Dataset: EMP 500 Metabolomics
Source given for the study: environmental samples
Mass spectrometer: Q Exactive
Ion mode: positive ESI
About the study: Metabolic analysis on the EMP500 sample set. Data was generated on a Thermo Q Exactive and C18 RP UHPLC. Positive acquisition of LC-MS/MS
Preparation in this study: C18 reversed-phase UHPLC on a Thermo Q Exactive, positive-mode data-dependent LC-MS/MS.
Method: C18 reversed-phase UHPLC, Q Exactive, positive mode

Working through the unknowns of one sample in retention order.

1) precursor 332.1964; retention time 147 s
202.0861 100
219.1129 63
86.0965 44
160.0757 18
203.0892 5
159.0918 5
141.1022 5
[M+H]+ of C18H25N3O3; a weak lead is COC(=O)C(Cc1c[nH]c2ccccc12)NC(=O)C(N)CC(C)C or something close to it. Likely class: Carboxylic acids and derivatives. Confidence 0.60.
Structure candidates for C18H25N3O3 [M+H]+, most likely first: COC(=O)C(Cc1c[nH]c2ccccc12)NC(=O)C(N)CC(C)C 0.60 | CCC(C)C(N)C(=O)NC(Cc1c[nH]c2ccccc12)C(=O)OC 0.18 | none of these 0.22
Fragment ions: m/z 86.0965 C5H12N+ | m/z 141.1022 C7H13N2O+ (C11H13NO2 lost) | m/z 159.0918 C10H11N2+ (C8H15NO3 lost) | m/z 160.0757 C10H10NO+ (C8H16N2O2 lost) | m/z 202.0861 C12H12NO2+ (C6H14N2O lost) | m/z 219.1129 C12H15N2O2+ (C6H11NO lost)

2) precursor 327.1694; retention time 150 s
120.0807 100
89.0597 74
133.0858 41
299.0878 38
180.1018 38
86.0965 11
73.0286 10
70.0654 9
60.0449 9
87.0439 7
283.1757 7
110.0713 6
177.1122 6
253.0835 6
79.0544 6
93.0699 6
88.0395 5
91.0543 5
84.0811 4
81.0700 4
Ion formula probably C19H23N2O3+. Confidence 0.65.
Structure candidates for C19H22N2O3 [M+H]+, most likely first: COC(=O)C(Cc1ccccc1)NC(=O)C(N)Cc1ccccc1 0.21 | none of these 0.79
Fragment ions: m/z 60.0449 C2H6NO+ | m/z 70.0654 C4H8N+ | m/z 73.0286 C3H5O2+ | m/z 79.0544 C6H7+ | m/z 81.0700 C6H9+ | m/z 84.0811 C5H10N+ | m/z 86.0965 C5H12N+ | m/z 87.0439 C4H7O2+ | m/z 88.0395 C3H6NO2+ | m/z 91.0543 C7H7+ | m/z 93.0699 C7H9+ | m/z 120.0807 C8H10N+ | m/z 180.1018 C10H14NO2+ (C9H9NO lost)

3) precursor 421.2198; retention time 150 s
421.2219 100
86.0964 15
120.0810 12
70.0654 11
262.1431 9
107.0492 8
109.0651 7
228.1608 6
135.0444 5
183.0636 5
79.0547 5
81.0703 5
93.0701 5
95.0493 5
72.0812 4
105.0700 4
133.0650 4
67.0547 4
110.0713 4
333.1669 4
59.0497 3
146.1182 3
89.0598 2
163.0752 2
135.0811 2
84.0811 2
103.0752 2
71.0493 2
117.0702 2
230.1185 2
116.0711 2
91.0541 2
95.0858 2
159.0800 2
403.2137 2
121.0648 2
Small ions: 146.1182 C7H16NO2+, 135.0811 C9H11O+, 121.0648 C8H9O+, 120.0810 C8H10N+, 117.0702 C9H9+, 116.0711 C5H10NO2+, 110.0713 C5H8N3+, 109.0651 C7H9O+, 107.0492 C7H7O+, 105.0700 C8H9+, 103.0752 C5H11O2+, 95.0858 C7H11+, 95.0493 C6H7O+, 93.0701 C7H9+, 91.0541 C7H7+, 89.0598 C4H9O2+, 86.0964 C5H12N+, 84.0811 C5H10N+, 81.0703 C6H9+, 79.0547 C6H7+, 72.0812 C4H10N+, 71.0493 C4H7O+, 70.0654 C4H8N+, 67.0547 C5H7+, 59.0497 C3H7O+.

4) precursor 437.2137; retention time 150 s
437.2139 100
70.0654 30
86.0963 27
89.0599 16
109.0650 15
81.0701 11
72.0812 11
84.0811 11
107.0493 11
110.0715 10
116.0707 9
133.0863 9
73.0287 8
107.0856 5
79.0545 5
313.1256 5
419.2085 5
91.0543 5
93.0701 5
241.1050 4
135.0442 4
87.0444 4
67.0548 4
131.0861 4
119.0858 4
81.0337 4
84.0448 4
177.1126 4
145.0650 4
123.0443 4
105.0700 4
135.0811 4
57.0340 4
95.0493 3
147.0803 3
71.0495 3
Small ions: 135.0811 C9H11O+, 133.0863 C6H13O3+, 131.0861 C10H11+, 123.0443 C7H7O2+, 119.0858 C9H11+, 116.0707 C5H10NO2+, 109.0650 C7H9O+, 107.0856 C8H11+, 107.0493 C7H7O+, 105.0700 C8H9+, 95.0493 C6H7O+, 93.0701 C7H9+, 91.0543 C7H7+, 89.0599 C4H9O2+, 87.0444 C4H7O2+, 86.0963 C5H12N+, 84.0811 C5H10N+, 84.0448 C4H6NO+, 81.0701 C6H9+, 81.0337 C5H5O+, 79.0545 C6H7+, 73.0287 C3H5O2+, 72.0812 C4H10N+, 71.0495 C4H7O+, 70.0654 C4H8N+, 67.0548 C5H7+, 57.0340 C3H5O+.

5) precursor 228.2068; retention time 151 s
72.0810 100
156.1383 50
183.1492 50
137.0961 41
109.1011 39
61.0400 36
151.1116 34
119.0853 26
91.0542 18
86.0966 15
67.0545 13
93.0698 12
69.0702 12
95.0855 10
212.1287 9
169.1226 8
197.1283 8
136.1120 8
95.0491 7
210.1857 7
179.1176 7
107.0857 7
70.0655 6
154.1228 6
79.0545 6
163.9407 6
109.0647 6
The ion is C12H26N3O+. A better scan would help confirm this. Confidence 0.94.
Fragment ions: m/z 67.0545 C5H7+ (C7H19N3O lost) | m/z 69.0702 C5H9+ (C7H17N3O lost) | m/z 70.0655 C4H8N+ (C8H18N2O lost) | m/z 72.0810 C4H10N+ (C8H16N2O lost) | m/z 79.0545 C6H7+ (C6H19N3O lost) | m/z 86.0966 C5H12N+ (C7H14N2O lost) | m/z 91.0542 C7H7+ (C5H19N3O lost) | m/z 93.0698 C7H9+ (C5H17N3O lost) | m/z 95.0491 C6H7O+ (C6H19N3 lost) | m/z 95.0855 C7H11+ (C5H15N3O lost) | m/z 107.0857 C8H11+ (C4H15N3O lost) | m/z 109.0647 C7H9O+ (C5H17N3 lost) | m/z 109.1011 C8H13+ (C4H13N3O lost) | m/z 119.0853 C9H11+ (C3H15N3O lost) | m/z 136.1120 C9H14N+ (C3H12N2O lost) | m/z 154.1228 C9H16NO+ (C3H10N2 lost) | m/z 156.1383 C9H18NO+ (C3H8N2 lost) | m/z 183.1492 C10H19N2O+ (C2H7N lost)

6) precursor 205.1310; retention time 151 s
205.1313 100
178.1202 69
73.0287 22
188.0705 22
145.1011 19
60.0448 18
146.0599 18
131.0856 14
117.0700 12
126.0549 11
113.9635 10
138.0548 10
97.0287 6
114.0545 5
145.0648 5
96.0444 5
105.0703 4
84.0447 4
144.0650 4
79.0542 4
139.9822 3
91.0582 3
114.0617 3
Ion formula probably C10H18N2NaO+. A better scan would help confirm this. Confidence 0.75.
Fragment ions: m/z 60.0448 C2H6NO+ (C8H12NNa lost) | m/z 79.0542 C6H7+ (C4H11N2NaO lost) | m/z 84.0447 C4H6NO+ (C6H12NNa lost) | m/z 96.0444 C5H6NO+ (C5H12NNa lost) | m/z 105.0703 C8H9+ (C2H9N2NaO lost) | m/z 117.0700 C9H9+ (CH9N2NaO lost) | m/z 131.0856 C10H11+ (H7N2NaO lost) | m/z 178.1202 C9H17NNaO+ (HCN lost) | m/z 205.1313 C10H18N2NaO+ precursor

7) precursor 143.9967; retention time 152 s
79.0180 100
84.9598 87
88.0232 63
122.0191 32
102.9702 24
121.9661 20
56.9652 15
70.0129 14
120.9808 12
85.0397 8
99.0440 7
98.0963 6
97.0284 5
Small ions: 79.0180 C5H3O+.

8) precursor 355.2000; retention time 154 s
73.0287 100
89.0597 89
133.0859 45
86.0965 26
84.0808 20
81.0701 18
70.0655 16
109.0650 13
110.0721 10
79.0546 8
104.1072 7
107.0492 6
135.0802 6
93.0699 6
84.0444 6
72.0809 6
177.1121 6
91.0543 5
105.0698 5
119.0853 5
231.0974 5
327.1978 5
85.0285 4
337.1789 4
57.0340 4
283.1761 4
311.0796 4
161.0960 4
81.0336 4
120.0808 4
Ion formula probably C21H27N2O3+. A better scan would help confirm this. Confidence 0.66.
Fragment ions: m/z 57.0340 C3H5O+ | m/z 70.0655 C4H8N+ | m/z 72.0809 C4H10N+ | m/z 73.0287 C3H5O2+ | m/z 79.0546 C6H7+ | m/z 81.0336 C5H5O+ | m/z 81.0701 C6H9+ | m/z 84.0444 C4H6NO+ | m/z 84.0808 C5H10N+ | m/z 85.0285 C4H5O2+ | m/z 86.0965 C5H12N+ | m/z 91.0543 C7H7+ | m/z 93.0699 C7H9+ | m/z 104.1072 C5H14NO+ | m/z 105.0698 C8H9+ | m/z 107.0492 C7H7O+ | m/z 109.0650 C7H9O+ | m/z 119.0853 C9H11+ | m/z 120.0808 C8H10N+ | m/z 135.0802 C9H11O+ | m/z 161.0960 C11H13O+ (C10H14N2O2 lost)

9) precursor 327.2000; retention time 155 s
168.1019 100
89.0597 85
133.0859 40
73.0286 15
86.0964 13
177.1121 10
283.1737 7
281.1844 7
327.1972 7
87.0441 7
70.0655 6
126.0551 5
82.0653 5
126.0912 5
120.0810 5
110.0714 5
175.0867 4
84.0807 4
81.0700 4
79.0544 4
Small ions: 133.0859 C6H13O3+, 126.0551 C6H8NO2+, 89.0597 C4H9O2+, 87.0441 C4H7O2+, 86.0964 C5H12N+, 82.0653 C5H8N+, 73.0286 C3H5O2+, 70.0655 C4H8N+.

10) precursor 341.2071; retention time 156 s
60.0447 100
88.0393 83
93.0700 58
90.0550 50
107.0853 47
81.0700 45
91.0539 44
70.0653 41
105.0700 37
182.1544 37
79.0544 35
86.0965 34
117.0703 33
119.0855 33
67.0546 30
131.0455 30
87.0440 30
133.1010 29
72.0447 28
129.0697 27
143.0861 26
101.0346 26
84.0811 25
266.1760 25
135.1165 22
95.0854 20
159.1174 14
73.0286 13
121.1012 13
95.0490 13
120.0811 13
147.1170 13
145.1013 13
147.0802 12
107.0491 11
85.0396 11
C17H29N2O5+; most likely C17H28N2O5 as [M+H]+. No structure assigned. Likely class: Carboxylic acids and derivatives. A better scan would help confirm this. Confidence 0.72.
Fragment ions: m/z 60.0447 C2H6NO+ | m/z 67.0546 C5H7+ | m/z 70.0653 C4H8N+ | m/z 72.0447 C3H6NO+ | m/z 73.0286 C3H5O2+ | m/z 79.0544 C6H7+ | m/z 81.0700 C6H9+ | m/z 84.0811 C5H10N+ | m/z 85.0396 C3H5N2O+ | m/z 86.0965 C5H12N+ | m/z 87.0440 C4H7O2+ | m/z 88.0393 C3H6NO2+ | m/z 90.0550 C3H8NO2+ | m/z 91.0539 C7H7+ | m/z 93.0700 C7H9+ | m/z 95.0490 C6H7O+ | m/z 95.0854 C7H11+ | m/z 101.0346 C3H5N2O2+ | m/z 105.0700 C8H9+ | m/z 107.0491 C7H7O+ | m/z 107.0853 C8H11+ | m/z 117.0703 C9H9+ | m/z 119.0855 C9H11+ | m/z 120.0811 C8H10N+ | m/z 121.1012 C9H13+ | m/z 129.0697 C10H9+ | m/z 131.0455 C4H7N2O3+ | m/z 133.1010 C10H13+ | m/z 135.1165 C10H15+ | m/z 143.0861 C11H11+ (C6H18N2O5 lost) | m/z 145.1013 C11H13+ (C6H16N2O5 lost) | m/z 147.0802 C10H11O+ (C7H18N2O4 lost) | m/z 147.1170 C11H15+ (C6H14N2O5 lost) | m/z 159.1174 C12H15+ (C5H14N2O5 lost) | m/z 182.1544 C11H20NO+ (C6H9NO4 lost) | m/z 266.1760 C15H24NO3+ (C2H5NO2 lost)

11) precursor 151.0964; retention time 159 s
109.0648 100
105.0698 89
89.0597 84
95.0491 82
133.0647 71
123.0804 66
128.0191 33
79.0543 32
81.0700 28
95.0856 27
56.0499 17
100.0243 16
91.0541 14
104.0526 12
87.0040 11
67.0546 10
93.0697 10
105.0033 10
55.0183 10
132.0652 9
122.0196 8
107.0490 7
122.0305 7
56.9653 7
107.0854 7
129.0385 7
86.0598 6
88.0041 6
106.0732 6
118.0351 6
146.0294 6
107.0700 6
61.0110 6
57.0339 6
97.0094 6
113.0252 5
Ion formula probably C6H15O4+. Some main peaks are unassigned, so the spectrum may be mixed.

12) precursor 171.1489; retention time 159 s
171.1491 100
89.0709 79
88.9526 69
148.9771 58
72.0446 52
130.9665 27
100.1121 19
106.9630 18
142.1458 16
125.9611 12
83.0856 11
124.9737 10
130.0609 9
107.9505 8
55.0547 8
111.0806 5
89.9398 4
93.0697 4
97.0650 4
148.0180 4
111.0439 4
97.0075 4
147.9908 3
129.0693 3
C9H19N2O+; most likely C9H18N2O as [M+H]+. No structure assigned.

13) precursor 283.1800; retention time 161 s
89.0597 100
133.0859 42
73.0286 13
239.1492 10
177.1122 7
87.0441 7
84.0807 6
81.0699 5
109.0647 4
Small ions: 133.0859 C6H13O3+, 89.0597 C4H9O2+, 84.0807 C5H10N+, 81.0699 C6H9+, 73.0286 C3H5O2+.

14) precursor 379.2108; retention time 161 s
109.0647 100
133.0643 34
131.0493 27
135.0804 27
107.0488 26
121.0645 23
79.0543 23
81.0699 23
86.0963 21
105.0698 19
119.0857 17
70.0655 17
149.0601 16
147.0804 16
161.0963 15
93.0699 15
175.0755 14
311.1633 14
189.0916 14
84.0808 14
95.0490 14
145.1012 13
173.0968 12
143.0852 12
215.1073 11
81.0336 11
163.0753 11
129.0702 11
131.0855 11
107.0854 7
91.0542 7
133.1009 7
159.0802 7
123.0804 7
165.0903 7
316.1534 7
Small ions: 145.1012 C11H13+, 143.0852 C11H11+, 135.0804 C9H11O+, 133.1009 C10H13+, 131.0855 C10H11+, 129.0702 C10H9+, 123.0804 C8H11O+, 121.0645 C8H9O+, 119.0857 C9H11+, 109.0647 C7H9O+, 107.0854 C8H11+, 107.0488 C7H7O+, 105.0698 C8H9+, 95.0490 C6H7O+, 93.0699 C7H9+, 91.0542 C7H7+, 86.0963 C5H12N+, 84.0808 C5H10N+, 81.0699 C6H9+, 81.0336 C5H5O+, 79.0543 C6H7+, 70.0655 C4H8N+.

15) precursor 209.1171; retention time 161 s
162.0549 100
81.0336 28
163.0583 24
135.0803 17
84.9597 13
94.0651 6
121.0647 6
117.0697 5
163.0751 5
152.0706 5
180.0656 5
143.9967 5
Ion formula probably C12H17O3+. Some main peaks are unassigned, so the spectrum may be mixed.

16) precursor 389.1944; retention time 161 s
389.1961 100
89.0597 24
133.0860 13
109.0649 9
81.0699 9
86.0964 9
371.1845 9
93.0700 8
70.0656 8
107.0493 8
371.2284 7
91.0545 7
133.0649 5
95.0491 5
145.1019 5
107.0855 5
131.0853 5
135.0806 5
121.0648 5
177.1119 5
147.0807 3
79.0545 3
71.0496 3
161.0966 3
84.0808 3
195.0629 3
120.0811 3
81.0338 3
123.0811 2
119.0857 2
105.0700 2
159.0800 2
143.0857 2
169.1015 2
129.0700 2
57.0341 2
Mass differences fit H2O to 371.1845. Small ions: 169.1015 C13H13+, 143.0857 C11H11+, 135.0806 C9H11O+, 133.0860 C6H13O3+, 131.0853 C10H11+, 129.0700 C10H9+, 123.0811 C8H11O+, 121.0648 C8H9O+, 120.0811 C8H10N+, 119.0857 C9H11+, 109.0649 C7H9O+, 107.0855 C8H11+, 107.0493 C7H7O+, 105.0700 C8H9+, 95.0491 C6H7O+, 93.0700 C7H9+, 91.0545 C7H7+, 89.0597 C4H9O2+, 86.0964 C5H12N+, 84.0808 C5H10N+, 81.0699 C6H9+, 81.0338 C5H5O+, 79.0545 C6H7+, 71.0496 C4H7O+, 70.0656 C4H8N+, 57.0341 C3H5O+.
